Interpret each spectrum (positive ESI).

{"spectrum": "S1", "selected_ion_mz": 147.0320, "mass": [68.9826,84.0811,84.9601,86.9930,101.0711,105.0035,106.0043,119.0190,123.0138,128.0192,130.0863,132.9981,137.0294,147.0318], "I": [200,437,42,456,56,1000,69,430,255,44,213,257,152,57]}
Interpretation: Unknown. Elutes at 0.9 min.

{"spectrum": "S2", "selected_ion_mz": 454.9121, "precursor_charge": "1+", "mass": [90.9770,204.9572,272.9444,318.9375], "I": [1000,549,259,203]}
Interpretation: Reads as inorganic or metal-containing ion. Confidence 0.80. Elutes at 1.0 min.

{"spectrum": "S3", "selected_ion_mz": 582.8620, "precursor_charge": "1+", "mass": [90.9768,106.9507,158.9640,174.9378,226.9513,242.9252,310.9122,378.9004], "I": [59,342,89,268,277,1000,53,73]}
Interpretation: Reads as inorganic or metal-containing ion. Confidence 0.80. Elutes at 1.1 min.

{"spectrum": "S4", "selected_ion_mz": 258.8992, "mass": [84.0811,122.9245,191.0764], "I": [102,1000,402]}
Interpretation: Likely salt cluster ion: C3H3O6Na2K2+. Confidence 0.97. Elutes at 1.1 min.

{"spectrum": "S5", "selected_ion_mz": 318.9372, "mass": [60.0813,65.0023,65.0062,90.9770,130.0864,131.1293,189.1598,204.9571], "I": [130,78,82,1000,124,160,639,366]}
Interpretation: By mass alone: 60.0813 C3H10N+. Elutes at 1.1 min.

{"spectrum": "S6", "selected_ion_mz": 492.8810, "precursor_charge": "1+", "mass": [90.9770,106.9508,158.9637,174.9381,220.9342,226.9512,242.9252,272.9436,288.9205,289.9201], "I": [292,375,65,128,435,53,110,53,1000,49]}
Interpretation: Reads as inorganic or metal-containing ion. Confidence 0.80. Elutes at 1.1 min.

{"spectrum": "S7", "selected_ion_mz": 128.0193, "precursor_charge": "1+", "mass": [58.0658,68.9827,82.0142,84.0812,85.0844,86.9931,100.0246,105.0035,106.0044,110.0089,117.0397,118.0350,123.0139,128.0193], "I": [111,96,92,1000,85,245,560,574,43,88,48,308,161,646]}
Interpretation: Likely magnesium adduct ion: MgC3H6NO3+. Confidence 0.86. Elutes at 1.1 min.

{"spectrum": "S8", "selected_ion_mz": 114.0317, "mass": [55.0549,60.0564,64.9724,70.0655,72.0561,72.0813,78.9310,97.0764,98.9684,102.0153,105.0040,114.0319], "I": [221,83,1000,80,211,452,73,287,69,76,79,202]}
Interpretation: No annotation. Elutes at 1.1 min.

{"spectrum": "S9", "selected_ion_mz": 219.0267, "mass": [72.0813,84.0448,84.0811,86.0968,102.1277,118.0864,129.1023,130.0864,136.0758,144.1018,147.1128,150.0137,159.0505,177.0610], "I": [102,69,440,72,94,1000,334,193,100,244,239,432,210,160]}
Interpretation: By mass alone: 84.0448 C4H6NO+. Elutes at 1.1 min.

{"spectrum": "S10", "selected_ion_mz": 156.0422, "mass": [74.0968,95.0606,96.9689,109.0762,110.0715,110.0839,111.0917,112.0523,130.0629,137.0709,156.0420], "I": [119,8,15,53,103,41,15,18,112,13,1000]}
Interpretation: Neutral losses: CO2 to 112.0523, C3H9N to 96.9689. Elutes at 1.2 min.

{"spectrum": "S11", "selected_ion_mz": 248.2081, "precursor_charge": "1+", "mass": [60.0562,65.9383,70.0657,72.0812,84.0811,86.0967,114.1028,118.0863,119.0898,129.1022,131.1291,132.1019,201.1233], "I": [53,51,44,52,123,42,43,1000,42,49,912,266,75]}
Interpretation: By mass alone: 131.1291 C5H15N4+, 84.0811 C5H10N+. Candidate ion formulas, none certain: C10H26N5O2+ (score 0.34, explains 83%). Elutes at 1.2 min.

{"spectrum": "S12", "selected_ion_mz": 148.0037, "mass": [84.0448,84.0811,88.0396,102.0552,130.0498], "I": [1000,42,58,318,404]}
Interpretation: Ion formula probably C2H7NNaO3S+. This spectrum alone may not be enough to confirm it. Much of the strong signal is not assigned to this ion. Elutes at 1.2 min.

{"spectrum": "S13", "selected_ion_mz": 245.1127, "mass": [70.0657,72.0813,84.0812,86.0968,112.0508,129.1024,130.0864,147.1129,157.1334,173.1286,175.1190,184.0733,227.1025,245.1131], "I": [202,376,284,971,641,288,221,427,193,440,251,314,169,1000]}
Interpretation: Neutral losses: H2O to 227.1025. By mass alone: 173.1286 C8H17N2O2+, 147.1129 C6H15N2O2+, 130.0864 C6H12NO2+, 129.1024 C6H13N2O+, 112.0508 C4H6N3O+, 86.0968 C5H12N+, 84.0812 C5H10N+, 72.0813 C4H10N+, 70.0657 C4H8N+. Elutes at 1.2 min.

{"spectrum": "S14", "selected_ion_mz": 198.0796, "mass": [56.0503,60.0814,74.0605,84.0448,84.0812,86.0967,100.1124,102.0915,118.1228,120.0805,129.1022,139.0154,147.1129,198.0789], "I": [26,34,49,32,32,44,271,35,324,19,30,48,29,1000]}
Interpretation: Ion formula probably C6H16NO4S+. This spectrum alone may not be enough to confirm it. Confidence 0.69. Elutes at 1.2 min.
Fragment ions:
56.0503 C3H6N+
60.0814 C3H10N+
74.0605 C3H8NO+
84.0448 C4H6NO+
84.0812 C5H10N+
86.0967 C5H12N+
100.1124 C6H14N+
102.0915 C5H12NO+
118.1228 C6H16NO+
198.0789 C6H16NO4S+ (precursor)
Possible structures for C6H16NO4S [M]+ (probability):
CC(C[N+](C)(C)C)OS(=O)(=O)O (in silico): 13%
other: 87%

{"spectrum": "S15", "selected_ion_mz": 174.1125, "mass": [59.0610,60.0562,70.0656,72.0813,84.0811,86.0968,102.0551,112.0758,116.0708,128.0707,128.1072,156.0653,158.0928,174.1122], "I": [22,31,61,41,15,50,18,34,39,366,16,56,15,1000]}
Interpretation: C8H16NO3+; most likely C8H15NO3 as [M+H]+. No structure assigned. Confidence 0.76. Elutes at 1.3 min.
Fragment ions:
70.0656 C4H8N+
72.0813 C4H10N+
84.0811 C5H10N+
86.0968 C5H12N+
102.0551 C4H8NO2+
112.0758 C6H10NO+
116.0708 C5H10NO2+
128.0707 C6H10NO2+
128.1072 C7H14NO+
174.1122 C8H16NO3+ (precursor)
Possible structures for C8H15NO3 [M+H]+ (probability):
N-acetyl-l-leucine, CC(=O)NC(CC(C)C)C(=O)O: 8%
1-(1-hydroxypropan-2-yl)pyrrolidine-2-carboxylic acid, CC(CO)N1CCCC1C(=O)O: 4%
other: 88%

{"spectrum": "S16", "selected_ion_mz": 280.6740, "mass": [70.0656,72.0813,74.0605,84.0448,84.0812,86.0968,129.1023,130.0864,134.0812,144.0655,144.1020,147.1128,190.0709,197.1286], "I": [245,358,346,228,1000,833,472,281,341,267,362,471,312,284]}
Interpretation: By mass alone: 74.0605 C3H8NO+, 72.0813 C4H10N+, 70.0656 C4H8N+. Elutes at 1.3 min.

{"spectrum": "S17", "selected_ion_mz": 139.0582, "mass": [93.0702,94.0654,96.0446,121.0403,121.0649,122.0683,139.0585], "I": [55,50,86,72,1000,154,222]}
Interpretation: By mass alone: 93.0702 C7H9+. Elutes at 1.3 min.

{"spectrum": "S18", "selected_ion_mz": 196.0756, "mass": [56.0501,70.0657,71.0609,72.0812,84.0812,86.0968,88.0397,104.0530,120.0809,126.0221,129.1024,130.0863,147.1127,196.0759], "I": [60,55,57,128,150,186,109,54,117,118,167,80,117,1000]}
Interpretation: By mass alone: 120.0809 C8H10N+, 88.0397 C3H6NO2+, 86.0968 C5H12N+, 84.0812 C5H10N+, 72.0812 C4H10N+, 71.0609 C3H7N2+, 70.0657 C4H8N+, 56.0501 C3H6N+. Elutes at 1.3 min.

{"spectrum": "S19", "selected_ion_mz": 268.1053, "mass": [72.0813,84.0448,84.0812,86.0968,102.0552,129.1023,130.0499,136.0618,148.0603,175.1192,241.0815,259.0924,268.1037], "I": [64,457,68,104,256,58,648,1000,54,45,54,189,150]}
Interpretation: By mass alone: 136.0618 C5H6N5+, 130.0499 C5H8NO3+, 129.1023 C6H13N2O+, 102.0552 C4H8NO2+, 86.0968 C5H12N+, 84.0812 C5H10N+, 84.0448 C4H6NO+, 72.0813 C4H10N+. Elutes at 1.3 min.

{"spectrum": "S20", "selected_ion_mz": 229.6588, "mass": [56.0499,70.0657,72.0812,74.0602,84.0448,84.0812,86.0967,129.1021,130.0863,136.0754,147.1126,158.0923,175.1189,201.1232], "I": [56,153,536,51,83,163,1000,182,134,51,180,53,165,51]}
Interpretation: Unassigned. Elutes at 1.3 min.

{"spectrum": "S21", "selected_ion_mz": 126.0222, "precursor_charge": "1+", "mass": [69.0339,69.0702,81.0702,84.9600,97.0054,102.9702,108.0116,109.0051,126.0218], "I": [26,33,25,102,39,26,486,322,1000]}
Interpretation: Likely calcium adduct ion: CaC4H8NO+. Confidence 0.54. Elutes at 1.3 min.

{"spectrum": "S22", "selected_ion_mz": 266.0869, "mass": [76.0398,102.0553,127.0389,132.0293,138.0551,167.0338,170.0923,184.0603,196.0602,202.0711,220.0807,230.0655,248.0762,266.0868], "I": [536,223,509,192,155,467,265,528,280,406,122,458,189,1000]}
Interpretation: C9H16NO8+; most likely C9H15NO8 as [M+H]+. No structure assigned. Likely class: Carboxylic acids and derivatives. Confidence 0.84. Elutes at 1.4 min.
Fragment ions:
76.0398 C2H6NO2+
102.0553 C4H8NO2+
127.0389 C6H7O3+
132.0293 C4H6NO4+
138.0551 C7H8NO2+
167.0338 C8H7O4+
184.0603 C8H10NO4+
202.0711 C8H12NO5+
230.0655 C9H12NO6+
248.0762 C9H14NO7+
266.0868 C9H16NO8+ (precursor)

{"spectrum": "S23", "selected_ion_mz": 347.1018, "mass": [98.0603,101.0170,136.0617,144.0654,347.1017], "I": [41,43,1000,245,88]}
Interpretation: By mass alone: 144.0654 C6H10NO3+, 136.0617 C5H6N5+. Candidate ion formulas, none certain: C15H16ClN6O2+ (score 0.24, explains 74%). Elutes at 1.4 min.

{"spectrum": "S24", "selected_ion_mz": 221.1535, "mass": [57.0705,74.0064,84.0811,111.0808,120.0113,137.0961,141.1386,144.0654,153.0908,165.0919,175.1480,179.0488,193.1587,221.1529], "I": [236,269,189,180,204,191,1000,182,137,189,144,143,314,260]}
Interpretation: Neutral losses: CO to 193.1587, CH2O2 to 175.1480, C4H8 to 165.0919, C5H8 to 153.0908. By mass alone: 165.0919 C10H13O2+, 141.1386 C8H17N2+, 137.0961 C9H13O+, 111.0808 C7H11O+, 84.0811 C5H10N+, 57.0705 C4H9+. Elutes at 1.4 min.

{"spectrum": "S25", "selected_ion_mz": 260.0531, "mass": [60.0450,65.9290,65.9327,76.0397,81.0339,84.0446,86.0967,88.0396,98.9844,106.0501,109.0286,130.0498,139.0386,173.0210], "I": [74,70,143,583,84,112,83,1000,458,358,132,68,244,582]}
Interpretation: Likely glycero-3-phosphoserine, NC(COP(=O)(O)OCC(O)CO)C(=O)O (C6H14NO8P, [M+H]+). Likely class: Glycerophospholipids. Confidence 0.74. Elutes at 1.4 min.
Fragment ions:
60.0450 C2H6NO+
76.0397 C2H6NO2+
81.0339 C5H5O+
84.0446 C4H6NO+
86.0967 C5H12N+
88.0396 C3H6NO2+
98.9844 H4O4P+
106.0501 C3H8NO3+
109.0286 C6H5O2+
130.0498 C5H8NO3+
173.0210 C3H10O6P+
Possible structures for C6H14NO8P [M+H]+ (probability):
glycero-3-phosphoserine, NC(COP(=O)(O)OCC(O)CO)C(=O)O: 74%
NC(COP(=O)(O)OC(CO)CO)C(=O)O: 4%
other: 22%

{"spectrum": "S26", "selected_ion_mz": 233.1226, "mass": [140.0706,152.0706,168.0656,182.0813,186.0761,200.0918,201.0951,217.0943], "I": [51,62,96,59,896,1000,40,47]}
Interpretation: Not annotated. Elutes at 1.4 min.

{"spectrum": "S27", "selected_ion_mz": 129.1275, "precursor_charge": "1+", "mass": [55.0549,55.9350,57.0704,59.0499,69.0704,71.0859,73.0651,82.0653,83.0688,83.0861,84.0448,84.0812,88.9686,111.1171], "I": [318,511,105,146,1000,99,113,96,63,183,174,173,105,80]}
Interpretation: Neutral losses: C2H6O to 83.0861, C4H8 to 73.0651. By mass alone: 111.1171 C8H15+, 84.0812 C5H10N+, 83.0861 C6H11+, 73.0651 C4H9O+, 71.0859 C5H11+, 69.0704 C5H9+, 59.0499 C3H7O+, 57.0704 C4H9+, 55.0549 C4H7+. Elutes at 1.4 min.

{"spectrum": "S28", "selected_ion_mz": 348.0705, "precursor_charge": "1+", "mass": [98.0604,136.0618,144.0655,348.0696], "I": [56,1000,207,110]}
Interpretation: Likely adenosine 5'-monophosphate, Nc1ncnc2c1ncn2C1OC(COP(=O)(O)O)C(O)C1O (C10H14N5O7P, [M+H]+). Confidence 0.77. Elutes at 1.4 min.
Fragment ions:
98.0604 C5H8NO+
136.0618 C5H6N5+ protonated adenine
144.0655 C6H10NO3+
348.0696 C10H15N5O7P+ (precursor)
Possible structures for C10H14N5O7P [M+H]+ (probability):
adenosine 5'-monophosphate, Nc1ncnc2c1ncn2C1OC(COP(=O)(O)O)C(O)C1O: 77%
2'-Adenylic acid, Nc1ncnc2c1ncn2C1OC(CO)C(O)C1OP(=O)(O)O: 5%
3'-AMP, Nc1ncnc2c1ncn2C1OC(CO)C(OP(=O)(O)O)C1O: 4%
7-(5-O-phosphono-ribofuranosyl)-7H-purin-2-amine, N=c1nc2ncn(C3OC(COP(=O)(O)O)C(O)C3O)c2c[nH]1: 3%
other: 11%

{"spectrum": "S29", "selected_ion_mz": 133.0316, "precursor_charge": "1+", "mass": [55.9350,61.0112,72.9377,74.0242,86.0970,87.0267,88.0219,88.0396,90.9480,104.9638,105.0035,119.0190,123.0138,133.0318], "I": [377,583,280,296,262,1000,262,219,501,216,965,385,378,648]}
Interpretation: Neutral losses: CH2O2 to 87.0267. Elutes at 1.4 min.

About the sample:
Sample origin: Pavona decussata
Mass spectrometer: ThermoTM Q-ExactiveTM mass spectrometer
Preparation in this study: Coral metabolite extracts analysed by UPLC coupled to quadrupole-Orbitrap mass spectrometry (Q Exactive).
Study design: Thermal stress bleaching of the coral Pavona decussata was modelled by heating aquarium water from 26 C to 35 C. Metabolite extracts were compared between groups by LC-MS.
This injection: material: coral
Project: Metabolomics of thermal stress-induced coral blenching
